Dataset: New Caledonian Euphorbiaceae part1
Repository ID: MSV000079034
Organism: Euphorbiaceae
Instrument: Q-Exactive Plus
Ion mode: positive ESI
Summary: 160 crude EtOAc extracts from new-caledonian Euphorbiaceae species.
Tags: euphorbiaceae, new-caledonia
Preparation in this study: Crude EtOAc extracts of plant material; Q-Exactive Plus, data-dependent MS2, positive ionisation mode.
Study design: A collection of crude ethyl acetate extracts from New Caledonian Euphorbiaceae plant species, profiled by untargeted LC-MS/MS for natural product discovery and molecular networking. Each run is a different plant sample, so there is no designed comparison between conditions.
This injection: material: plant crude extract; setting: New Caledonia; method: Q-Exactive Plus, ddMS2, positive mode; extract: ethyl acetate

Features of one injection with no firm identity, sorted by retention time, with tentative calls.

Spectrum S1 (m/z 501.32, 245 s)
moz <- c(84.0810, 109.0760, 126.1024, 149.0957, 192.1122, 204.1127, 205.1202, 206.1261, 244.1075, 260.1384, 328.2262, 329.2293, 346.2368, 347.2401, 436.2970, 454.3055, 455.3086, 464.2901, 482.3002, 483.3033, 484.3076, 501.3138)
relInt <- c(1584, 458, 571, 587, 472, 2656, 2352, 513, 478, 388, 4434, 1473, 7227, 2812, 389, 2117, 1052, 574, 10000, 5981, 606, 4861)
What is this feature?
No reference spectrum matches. No confident formula. Low-mass fragments fit 84.0810 C5H10N+.

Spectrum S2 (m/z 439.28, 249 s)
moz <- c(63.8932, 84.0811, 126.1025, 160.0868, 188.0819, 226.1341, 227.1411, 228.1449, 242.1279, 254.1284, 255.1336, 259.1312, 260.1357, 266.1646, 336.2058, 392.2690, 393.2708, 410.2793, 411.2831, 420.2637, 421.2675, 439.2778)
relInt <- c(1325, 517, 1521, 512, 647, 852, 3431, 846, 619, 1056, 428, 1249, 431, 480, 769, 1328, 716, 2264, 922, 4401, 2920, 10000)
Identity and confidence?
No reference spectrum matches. No confident formula. Low-mass fragments fit 160.0868 C9H10N3+, 84.0811 C5H10N+.

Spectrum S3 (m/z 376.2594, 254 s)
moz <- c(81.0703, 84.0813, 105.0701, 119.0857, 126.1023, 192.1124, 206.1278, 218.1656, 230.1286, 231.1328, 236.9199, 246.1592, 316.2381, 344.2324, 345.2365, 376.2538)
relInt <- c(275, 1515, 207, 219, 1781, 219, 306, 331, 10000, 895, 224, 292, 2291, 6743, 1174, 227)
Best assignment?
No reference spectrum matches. No confident formula. Low-mass fragments fit 84.0813 C5H10N+.

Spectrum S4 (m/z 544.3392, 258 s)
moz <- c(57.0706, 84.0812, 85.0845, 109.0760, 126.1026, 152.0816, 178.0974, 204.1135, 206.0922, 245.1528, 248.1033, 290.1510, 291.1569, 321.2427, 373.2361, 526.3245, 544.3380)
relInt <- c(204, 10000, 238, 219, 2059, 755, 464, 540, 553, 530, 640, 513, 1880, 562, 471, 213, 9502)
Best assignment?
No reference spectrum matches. No confident formula. Low-mass fragments fit 152.0816 C7H10N3O+, 84.0812 C5H10N+.

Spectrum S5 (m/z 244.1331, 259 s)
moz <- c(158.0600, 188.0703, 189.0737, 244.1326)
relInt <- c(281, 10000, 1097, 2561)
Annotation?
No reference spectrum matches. No confident formula.

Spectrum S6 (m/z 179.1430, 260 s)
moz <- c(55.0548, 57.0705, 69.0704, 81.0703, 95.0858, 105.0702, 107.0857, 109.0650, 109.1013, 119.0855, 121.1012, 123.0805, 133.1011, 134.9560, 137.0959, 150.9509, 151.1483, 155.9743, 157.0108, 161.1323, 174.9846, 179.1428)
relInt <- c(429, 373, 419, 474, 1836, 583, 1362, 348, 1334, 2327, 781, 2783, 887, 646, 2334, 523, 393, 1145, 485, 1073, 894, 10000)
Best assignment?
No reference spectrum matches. No confident formula. Low-mass fragments fit 161.1323 C12H17+, 151.1483 C11H19+, 137.0959 C9H13O+, 133.1011 C10H13+, 123.0805 C8H11O+, 121.1012 C9H13+, 119.0855 C9H11+, 109.1013 C8H13+, 109.0650 C7H9O+, 107.0857 C8H11+, 105.0702 C8H9+, 95.0858 C7H11+, 81.0703 C6H9+, 69.0704 C5H9+, 57.0705 C4H9+, 55.0548 C4H7+.

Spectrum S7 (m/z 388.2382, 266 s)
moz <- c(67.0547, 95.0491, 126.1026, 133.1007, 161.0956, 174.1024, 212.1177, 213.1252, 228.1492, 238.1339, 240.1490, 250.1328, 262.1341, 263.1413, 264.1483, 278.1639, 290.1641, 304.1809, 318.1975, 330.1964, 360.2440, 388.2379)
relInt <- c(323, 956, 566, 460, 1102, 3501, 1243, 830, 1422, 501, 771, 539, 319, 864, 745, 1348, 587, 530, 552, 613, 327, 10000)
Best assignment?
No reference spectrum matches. No confident formula. Low-mass fragments fit 174.1024 C10H12N3+, 95.0491 C6H7O+, 67.0547 C5H7+.

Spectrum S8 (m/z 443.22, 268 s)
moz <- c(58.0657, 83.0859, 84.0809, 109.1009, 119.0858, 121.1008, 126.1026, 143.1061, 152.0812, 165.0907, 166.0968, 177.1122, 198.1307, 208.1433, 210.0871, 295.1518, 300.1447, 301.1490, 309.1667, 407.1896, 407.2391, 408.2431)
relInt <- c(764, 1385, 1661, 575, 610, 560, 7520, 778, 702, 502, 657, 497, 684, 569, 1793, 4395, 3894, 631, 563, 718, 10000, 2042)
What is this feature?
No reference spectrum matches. No confident formula. Low-mass fragments fit 121.1008 C9H13+, 119.0858 C9H11+, 109.1009 C8H13+, 84.0809 C5H10N+, 83.0859 C6H11+, 58.0657 C3H8N+.

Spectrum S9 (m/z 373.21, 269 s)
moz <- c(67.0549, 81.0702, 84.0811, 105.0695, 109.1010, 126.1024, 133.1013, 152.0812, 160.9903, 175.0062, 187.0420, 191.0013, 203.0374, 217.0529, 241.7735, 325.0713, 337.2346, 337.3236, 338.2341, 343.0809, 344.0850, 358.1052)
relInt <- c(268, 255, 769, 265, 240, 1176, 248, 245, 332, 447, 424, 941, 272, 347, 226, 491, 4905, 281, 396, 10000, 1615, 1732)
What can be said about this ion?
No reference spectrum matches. No confident formula. Low-mass fragments fit 84.0811 C5H10N+.

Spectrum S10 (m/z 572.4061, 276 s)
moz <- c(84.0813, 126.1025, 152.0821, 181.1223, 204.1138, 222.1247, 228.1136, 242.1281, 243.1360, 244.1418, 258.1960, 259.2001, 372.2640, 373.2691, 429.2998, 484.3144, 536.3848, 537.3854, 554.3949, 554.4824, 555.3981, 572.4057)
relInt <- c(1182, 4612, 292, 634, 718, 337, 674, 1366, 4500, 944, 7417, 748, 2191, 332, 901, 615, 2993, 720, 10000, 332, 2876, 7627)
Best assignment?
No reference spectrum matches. No confident formula. Low-mass fragments fit 84.0813 C5H10N+.

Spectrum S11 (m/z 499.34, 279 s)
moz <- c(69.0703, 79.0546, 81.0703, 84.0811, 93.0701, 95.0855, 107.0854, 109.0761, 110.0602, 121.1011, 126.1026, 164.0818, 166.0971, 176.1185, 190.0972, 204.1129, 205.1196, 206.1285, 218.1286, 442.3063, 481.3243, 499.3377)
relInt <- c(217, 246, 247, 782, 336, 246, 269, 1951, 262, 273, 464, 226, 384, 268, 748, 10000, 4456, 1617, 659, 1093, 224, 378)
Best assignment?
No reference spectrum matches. No confident formula. Low-mass fragments fit 109.0761 C6H9N2+, 84.0811 C5H10N+.

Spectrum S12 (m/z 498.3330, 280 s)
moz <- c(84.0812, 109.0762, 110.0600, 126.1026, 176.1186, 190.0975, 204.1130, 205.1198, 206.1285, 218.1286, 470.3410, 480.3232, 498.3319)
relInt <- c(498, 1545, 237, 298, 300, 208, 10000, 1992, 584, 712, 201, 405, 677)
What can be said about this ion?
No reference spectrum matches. No confident formula. Low-mass fragments fit 109.0762 C6H9N2+.

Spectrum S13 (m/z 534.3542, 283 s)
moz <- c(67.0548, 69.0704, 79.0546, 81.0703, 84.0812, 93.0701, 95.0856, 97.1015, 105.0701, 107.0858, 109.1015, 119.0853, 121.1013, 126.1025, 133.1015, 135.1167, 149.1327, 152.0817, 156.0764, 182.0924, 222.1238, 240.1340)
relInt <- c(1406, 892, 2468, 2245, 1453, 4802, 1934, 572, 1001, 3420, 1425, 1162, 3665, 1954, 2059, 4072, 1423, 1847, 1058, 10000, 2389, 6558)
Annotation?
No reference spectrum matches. No confident formula. Low-mass fragments fit 156.0764 C6H10N3O2+, 152.0817 C7H10N3O+, 149.1327 C11H17+, 135.1167 C10H15+, 133.1015 C10H13+, 121.1013 C9H13+, 119.0853 C9H11+, 109.1015 C8H13+, 107.0858 C8H11+, 105.0701 C8H9+, 97.1015 C7H13+, 95.0856 C7H11+, 93.0701 C7H9+, 84.0812 C5H10N+, 81.0703 C6H9+, 79.0546 C6H7+, 69.0704 C5H9+, 67.0548 C5H7+.

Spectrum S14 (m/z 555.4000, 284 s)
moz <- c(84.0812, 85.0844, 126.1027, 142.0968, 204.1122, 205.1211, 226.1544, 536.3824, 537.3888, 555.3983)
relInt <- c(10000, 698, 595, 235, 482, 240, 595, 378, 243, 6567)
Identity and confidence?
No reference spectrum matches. No confident formula. Low-mass fragments fit 84.0812 C5H10N+.

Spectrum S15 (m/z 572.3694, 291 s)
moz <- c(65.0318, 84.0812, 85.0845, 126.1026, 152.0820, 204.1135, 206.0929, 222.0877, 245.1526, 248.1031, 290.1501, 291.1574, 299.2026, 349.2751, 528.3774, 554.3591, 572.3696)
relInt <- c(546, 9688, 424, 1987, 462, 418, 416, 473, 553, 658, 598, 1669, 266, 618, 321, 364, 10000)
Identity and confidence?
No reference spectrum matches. No confident formula. Low-mass fragments fit 84.0812 C5H10N+.

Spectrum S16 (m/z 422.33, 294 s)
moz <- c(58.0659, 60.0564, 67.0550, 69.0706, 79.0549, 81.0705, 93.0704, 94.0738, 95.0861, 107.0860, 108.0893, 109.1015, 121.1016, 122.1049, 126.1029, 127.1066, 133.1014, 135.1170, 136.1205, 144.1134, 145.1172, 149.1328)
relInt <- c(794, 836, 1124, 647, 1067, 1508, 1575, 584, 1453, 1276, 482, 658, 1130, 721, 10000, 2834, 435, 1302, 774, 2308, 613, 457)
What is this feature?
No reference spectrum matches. No confident formula. Low-mass fragments fit 144.1134 C6H14N3O+, 135.1170 C10H15+, 121.1016 C9H13+, 109.1015 C8H13+, 107.0860 C8H11+, 95.0861 C7H11+, 93.0704 C7H9+, 81.0705 C6H9+, 79.0549 C6H7+.

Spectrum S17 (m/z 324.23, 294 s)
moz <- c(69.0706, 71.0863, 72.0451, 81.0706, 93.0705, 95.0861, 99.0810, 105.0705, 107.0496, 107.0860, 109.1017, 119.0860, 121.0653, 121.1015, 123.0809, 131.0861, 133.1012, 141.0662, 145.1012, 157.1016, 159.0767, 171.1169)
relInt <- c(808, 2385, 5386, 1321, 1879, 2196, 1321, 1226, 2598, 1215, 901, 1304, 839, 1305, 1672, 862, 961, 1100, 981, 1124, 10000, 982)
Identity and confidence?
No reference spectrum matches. No confident formula. Low-mass fragments fit 171.1169 C13H15+, 159.0767 C6H11N2O3+, 157.1016 C12H13+, 145.1012 C11H13+, 141.0662 C6H9N2O2+, 133.1012 C10H13+, 131.0861 C10H11+, 123.0809 C8H11O+, 121.1015 C9H13+, 121.0653 C8H9O+, 119.0860 C9H11+, 109.1017 C8H13+, 107.0860 C8H11+, 107.0496 C7H7O+, 105.0705 C8H9+, 99.0810 C6H11O+, 95.0861 C7H11+, 93.0705 C7H9+.

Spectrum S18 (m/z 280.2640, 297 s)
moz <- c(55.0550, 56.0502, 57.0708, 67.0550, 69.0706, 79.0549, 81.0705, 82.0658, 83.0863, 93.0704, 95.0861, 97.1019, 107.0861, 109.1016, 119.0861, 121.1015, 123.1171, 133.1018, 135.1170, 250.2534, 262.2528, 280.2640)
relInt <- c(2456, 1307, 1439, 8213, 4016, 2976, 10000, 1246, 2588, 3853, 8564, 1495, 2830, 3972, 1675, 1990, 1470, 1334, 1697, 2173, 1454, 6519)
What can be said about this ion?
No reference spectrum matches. No confident formula. Low-mass fragments fit 135.1170 C10H15+, 123.1171 C9H15+, 121.1015 C9H13+, 109.1016 C8H13+, 107.0861 C8H11+, 97.1019 C7H13+, 95.0861 C7H11+, 93.0704 C7H9+, 83.0863 C6H11+, 82.0658 C5H8N+, 81.0705 C6H9+, 79.0549 C6H7+.

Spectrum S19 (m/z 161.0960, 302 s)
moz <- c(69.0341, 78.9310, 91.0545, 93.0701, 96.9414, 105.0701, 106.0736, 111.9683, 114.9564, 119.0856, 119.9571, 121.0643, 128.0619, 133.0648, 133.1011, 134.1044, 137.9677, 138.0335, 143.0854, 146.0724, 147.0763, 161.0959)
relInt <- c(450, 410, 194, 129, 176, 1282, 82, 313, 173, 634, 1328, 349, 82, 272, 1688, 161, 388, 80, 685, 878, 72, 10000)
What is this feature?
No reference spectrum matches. No confident formula. Low-mass fragments fit 143.0854 C11H11+, 133.1011 C10H13+, 119.0856 C9H11+, 105.0701 C8H9+, 93.0701 C7H9+, 91.0545 C7H7+, 69.0341 C4H5O+.

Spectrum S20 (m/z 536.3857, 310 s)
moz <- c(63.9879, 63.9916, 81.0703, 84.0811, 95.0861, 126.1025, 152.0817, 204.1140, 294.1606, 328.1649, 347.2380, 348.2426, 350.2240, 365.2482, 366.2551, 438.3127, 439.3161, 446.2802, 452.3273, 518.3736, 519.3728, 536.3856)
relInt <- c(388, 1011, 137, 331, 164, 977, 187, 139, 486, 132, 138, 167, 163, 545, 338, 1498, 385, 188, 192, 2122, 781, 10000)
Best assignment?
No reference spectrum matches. No confident formula. Low-mass fragments fit 152.0817 C7H10N3O+, 95.0861 C7H11+, 84.0811 C5H10N+, 81.0703 C6H9+.

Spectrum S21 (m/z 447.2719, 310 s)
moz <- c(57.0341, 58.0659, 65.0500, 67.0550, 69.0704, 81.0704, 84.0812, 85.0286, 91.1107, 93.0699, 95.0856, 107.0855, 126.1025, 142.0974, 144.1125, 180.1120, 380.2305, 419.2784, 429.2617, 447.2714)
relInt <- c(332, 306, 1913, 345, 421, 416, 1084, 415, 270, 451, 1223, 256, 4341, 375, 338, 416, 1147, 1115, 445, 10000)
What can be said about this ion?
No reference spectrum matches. No confident formula. Low-mass fragments fit 142.0974 C6H12N3O+, 107.0855 C8H11+, 95.0856 C7H11+, 93.0699 C7H9+, 85.0286 C4H5O2+, 84.0812 C5H10N+, 81.0704 C6H9+, 69.0704 C5H9+, 57.0341 C3H5O+.

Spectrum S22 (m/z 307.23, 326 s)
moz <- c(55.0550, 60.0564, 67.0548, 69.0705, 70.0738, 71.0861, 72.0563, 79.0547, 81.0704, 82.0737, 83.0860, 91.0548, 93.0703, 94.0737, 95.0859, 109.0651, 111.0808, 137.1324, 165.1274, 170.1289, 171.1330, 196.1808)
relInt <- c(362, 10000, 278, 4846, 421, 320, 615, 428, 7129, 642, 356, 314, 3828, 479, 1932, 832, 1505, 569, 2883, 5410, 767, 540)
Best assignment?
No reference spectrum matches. No confident formula. Low-mass fragments fit 95.0859 C7H11+, 93.0703 C7H9+, 81.0704 C6H9+, 69.0705 C5H9+.
